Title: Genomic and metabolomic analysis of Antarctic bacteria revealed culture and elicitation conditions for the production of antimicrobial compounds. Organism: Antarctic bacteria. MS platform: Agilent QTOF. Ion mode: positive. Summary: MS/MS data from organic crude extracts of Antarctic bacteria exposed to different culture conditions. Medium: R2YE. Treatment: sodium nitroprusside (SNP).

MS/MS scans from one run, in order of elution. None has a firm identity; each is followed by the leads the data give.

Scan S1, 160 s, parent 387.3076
{369.293, 548}
{273.104, 1812}
{240.243, 2788}
{166.166, 2233}
{131.075, 813}
{123.120, 1451}
{121.064, 2085} <C8H9O+>
{110.104, 2964}
{109.099, 2095}
{109.030, 2460}
{105.069, 1545} <C8H9+>
{97.103, 3894}
{95.085, 667} <C7H11+>
{85.100, 7632} <C6H13+>
{84.092, 2747}
{83.083, 1234}
{81.069, 4326} <C6H9+>
{75.042, 2537}
{73.061, 1240}
{71.086, 2927} <C5H11+>
{69.068, 3152} <C5H9+>
{67.055, 3296} <C5H7+>
{57.071, 5640} <C4H9+>
{57.033, 10000} <C3H5O+>
Best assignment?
A weak lead: MG 19:1;O, C22H42O5, [M+H]+.

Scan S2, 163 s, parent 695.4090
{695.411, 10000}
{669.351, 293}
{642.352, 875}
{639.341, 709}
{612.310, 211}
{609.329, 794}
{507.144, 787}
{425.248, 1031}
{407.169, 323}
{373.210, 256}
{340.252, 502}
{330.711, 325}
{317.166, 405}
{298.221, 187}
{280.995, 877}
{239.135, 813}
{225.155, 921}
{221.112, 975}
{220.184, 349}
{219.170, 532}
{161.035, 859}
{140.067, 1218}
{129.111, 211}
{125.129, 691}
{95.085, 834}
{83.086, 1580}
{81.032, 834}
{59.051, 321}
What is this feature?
By mass alone: 95.085 C7H11+, 83.086 C6H11+. No formula scored well. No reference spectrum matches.

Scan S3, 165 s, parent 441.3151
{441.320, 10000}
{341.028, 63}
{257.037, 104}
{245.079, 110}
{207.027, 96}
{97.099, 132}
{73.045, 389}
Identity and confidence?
Reads as siloxane background ion. A better scan would help confirm this.

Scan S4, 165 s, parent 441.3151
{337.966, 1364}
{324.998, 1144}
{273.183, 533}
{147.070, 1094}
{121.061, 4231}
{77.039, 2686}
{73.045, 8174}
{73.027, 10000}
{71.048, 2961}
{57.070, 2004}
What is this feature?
Reads as siloxane background ion. A better scan would help confirm this.

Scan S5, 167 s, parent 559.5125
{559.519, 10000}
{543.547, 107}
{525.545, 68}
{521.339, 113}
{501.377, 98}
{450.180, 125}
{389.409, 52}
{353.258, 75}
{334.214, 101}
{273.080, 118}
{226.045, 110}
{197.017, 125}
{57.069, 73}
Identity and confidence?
The ion is C34H68N2NaO2+. Another ion of the same compound would help confirm this.

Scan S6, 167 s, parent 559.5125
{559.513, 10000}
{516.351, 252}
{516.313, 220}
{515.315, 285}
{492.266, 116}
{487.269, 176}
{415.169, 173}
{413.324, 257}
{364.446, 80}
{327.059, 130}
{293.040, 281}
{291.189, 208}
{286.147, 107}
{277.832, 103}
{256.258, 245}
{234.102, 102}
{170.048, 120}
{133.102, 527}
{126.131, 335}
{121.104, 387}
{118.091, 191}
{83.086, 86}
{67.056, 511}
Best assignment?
The ion is C34H68N2NaO2+. Another ion of the same compound would help confirm this.

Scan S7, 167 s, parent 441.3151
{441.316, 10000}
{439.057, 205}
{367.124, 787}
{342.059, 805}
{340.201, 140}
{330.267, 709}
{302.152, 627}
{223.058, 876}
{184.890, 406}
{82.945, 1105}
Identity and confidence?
Reads as siloxane background ion. A better scan would help confirm this.

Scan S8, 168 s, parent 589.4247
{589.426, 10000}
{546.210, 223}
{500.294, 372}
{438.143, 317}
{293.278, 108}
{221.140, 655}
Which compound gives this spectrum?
Tentative composition C30H62NaO9+. Another ion of the same compound would help confirm this.

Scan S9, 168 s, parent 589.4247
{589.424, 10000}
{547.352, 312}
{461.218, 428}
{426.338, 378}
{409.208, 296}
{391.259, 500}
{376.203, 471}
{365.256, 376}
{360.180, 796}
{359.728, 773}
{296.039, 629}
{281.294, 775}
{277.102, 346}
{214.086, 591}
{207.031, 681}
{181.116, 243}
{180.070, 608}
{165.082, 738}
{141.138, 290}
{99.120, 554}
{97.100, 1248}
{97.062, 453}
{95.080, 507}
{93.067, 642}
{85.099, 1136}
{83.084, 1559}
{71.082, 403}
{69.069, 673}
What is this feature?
Tentative composition C30H62NaO9+. Another ion of the same compound would help confirm this.

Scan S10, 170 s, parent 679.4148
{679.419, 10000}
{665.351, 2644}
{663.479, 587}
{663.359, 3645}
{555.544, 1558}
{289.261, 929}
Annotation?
The ion is C39H60NaO8+. Another ion of the same compound would help confirm this.

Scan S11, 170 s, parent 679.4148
{679.414, 10000} <C39H60NaO8+ (precursor)>
{662.669, 1726}
{608.407, 1345}
{572.578, 3738}
{445.273, 3770}
{431.107, 1129}
{431.050, 943}
{415.718, 459}
{385.120, 1081}
{379.323, 3997} <C24H43O3+>
{311.122, 1539} <C17H20NaO4+>
{277.194, 1230}
{249.177, 2040}
{243.106, 823} <C8H19O8+>
{187.130, 869} <C10H19O3+>
{179.055, 943} <C6H11O6+>
{139.149, 2566} <C10H19+>
{127.148, 873} <C9H19+>
{97.100, 2234} <C7H13+>
{95.083, 5063}
{95.049, 679} <C6H7O+>
{83.084, 2220} <C6H11+>
{71.085, 3735} <C5H11+>
{57.067, 2527}
{55.054, 7661} <C4H7+>
Annotation?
[M+Na]+ of C39H60O8, probably CC(C)(C)c1cc(CCC(=O)OCC(CO)(CO)COC(=O)CCc2cc(C(C)(C)C)c(O)c(C(C)(C)C)c2)cc(C(C)(C)C)c1O. Another ion of the same compound would help confirm this.

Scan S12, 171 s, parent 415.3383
{267.263, 1522}
{151.162, 548}
{137.134, 836} <C10H17+>
{131.072, 1685}
{111.116, 2147} <C8H15+>
{109.100, 1428} <C8H13+>
{99.115, 1311}
{97.099, 977} <C7H13+>
{95.085, 1384} <C7H11+>
{87.047, 694}
{85.100, 2651} <C6H13+>
{83.086, 1466} <C6H11+>
{81.070, 1941} <C6H9+>
{77.047, 828}
{75.044, 10000} <C3H7O2+>
{72.093, 1075}
{71.085, 4146} <C5H11+>
{69.068, 656} <C5H9+>
{67.052, 466}
{60.050, 573}
{57.070, 2355} <C4H9+>
{57.033, 8535} <C3H5O+>
Identity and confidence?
C24H47O5+; most likely C24H46O5 as [M+H]+. No structure assigned. Likely class: Glycerolipids.
Candidates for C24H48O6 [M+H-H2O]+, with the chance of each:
  3-(2,3-Dihydroxypropoxy)-2-hydroxypropyl stearate, CCCCCCCCCCCCCCCCCC(=O)OCC(O)COCC(O)CO 11%
  [2-(2,3-dihydroxypropoxy)-3-hydroxypropyl] octadecanoate, CCCCCCCCCCCCCCCCCC(=O)OCC(CO)OCC(O)CO 3%
  other 86%

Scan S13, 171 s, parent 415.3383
{109.103, 651}
{86.105, 663}
{85.100, 1337} <C6H13+>
{83.092, 703}
{75.044, 2893} <C3H7O2+>
{71.084, 1508} <C5H11+>
{69.067, 459}
{58.073, 1536}
{58.037, 1947}
{57.070, 4961} <C4H9+>
{57.033, 10000} <C3H5O+>
{55.055, 427} <C4H7+>
Annotation?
C24H47O5+; most likely C24H46O5 as [M+H]+. No structure assigned. Likely class: Glycerolipids.
Candidates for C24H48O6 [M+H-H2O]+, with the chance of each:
  3-(2,3-Dihydroxypropoxy)-2-hydroxypropyl stearate, CCCCCCCCCCCCCCCCCC(=O)OCC(O)COCC(O)CO 11%
  [2-(2,3-dihydroxypropoxy)-3-hydroxypropyl] octadecanoate, CCCCCCCCCCCCCCCCCC(=O)OCC(CO)OCC(O)CO 3%
  other 86%

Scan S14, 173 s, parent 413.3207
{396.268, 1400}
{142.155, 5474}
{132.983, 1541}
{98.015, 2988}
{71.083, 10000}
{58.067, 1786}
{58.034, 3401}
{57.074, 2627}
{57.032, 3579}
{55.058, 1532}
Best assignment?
Tentative composition C24H45O5+. A better scan would help confirm this. Much of the strong signal is not assigned to this ion.

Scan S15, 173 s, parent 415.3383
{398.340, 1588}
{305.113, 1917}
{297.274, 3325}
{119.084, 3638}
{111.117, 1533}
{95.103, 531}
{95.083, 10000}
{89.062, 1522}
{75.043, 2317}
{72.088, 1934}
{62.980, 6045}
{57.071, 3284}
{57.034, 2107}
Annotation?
The ion is C24H47O5+. A better scan would help confirm this.

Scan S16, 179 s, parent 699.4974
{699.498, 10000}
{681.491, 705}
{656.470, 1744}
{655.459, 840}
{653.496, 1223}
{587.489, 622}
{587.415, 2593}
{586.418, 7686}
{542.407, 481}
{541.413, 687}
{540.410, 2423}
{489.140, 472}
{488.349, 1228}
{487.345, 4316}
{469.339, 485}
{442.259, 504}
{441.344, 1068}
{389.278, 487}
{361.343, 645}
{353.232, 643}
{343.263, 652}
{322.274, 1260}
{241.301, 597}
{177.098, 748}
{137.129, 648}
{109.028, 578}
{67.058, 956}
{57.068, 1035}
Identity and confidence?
Losses from the precursor: CH2O2 to 653.496. By mass alone: 57.068 C4H9+. No formula scored well. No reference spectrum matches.

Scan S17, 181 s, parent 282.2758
{268.985, 2114}
{241.273, 3340}
{191.177, 1893}
{171.150, 4646}
{153.125, 1704}
{142.123, 1477} <C8H16NO+>
{135.120, 1913}
{128.105, 2961}
{125.128, 1820}
{125.097, 3684} <C8H13O+>
{123.120, 2803}
{121.099, 1492}
{114.092, 1832} <C6H12NO+>
{111.116, 3569} <C8H15+>
{109.099, 2456}
{107.082, 1538}
{97.102, 6401} <C7H13+>
{95.084, 1833} <C7H11+>
{86.059, 6265} <C4H8NO+>
{83.086, 8301} <C6H11+>
{83.036, 1818}
{81.070, 3333} <C6H9+>
{80.056, 1709}
{73.064, 2120} <C4H9O+>
{71.085, 2729} <C5H11+>
{69.072, 2915}
{57.070, 10000} <C4H9+>
{56.056, 2939}
Which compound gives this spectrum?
Tentative composition C18H36NO+.

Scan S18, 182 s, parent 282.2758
{268.098, 663}
{250.965, 820}
{111.086, 562}
{95.080, 1331}
{94.071, 1310}
{93.071, 3608} <C7H9+>
{81.003, 537}
{72.048, 440}
{69.068, 2258} <C5H9+>
{67.052, 2878}
{60.079, 3757} <C3H10N+>
{58.073, 2559}
{57.070, 10000} <C4H9+>
{55.055, 8604} <C4H7+>
Best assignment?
C18H36NO+; most likely C18H35NO as [M+H]+. No structure assigned.

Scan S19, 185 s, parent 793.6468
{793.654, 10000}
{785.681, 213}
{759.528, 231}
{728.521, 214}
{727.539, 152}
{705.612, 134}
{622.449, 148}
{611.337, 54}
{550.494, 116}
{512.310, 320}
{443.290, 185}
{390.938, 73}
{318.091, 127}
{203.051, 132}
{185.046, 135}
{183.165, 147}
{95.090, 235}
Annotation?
Tentative composition C52H86N2NaO2+. Another ion of the same compound would help confirm this.
